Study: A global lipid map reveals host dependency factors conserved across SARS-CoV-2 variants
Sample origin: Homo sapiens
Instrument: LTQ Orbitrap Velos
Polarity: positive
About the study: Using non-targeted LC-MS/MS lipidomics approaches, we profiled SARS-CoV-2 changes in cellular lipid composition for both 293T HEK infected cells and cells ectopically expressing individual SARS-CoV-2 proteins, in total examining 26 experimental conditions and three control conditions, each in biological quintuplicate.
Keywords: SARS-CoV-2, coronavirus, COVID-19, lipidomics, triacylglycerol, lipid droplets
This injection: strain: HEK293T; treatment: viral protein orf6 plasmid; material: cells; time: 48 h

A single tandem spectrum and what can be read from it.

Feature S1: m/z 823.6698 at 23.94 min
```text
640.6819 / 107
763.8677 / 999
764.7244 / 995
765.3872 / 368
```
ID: Composition C46H93N2NaO6P+; not identified further. A better scan would help confirm this. Much of the strong signal is not assigned to this ion.
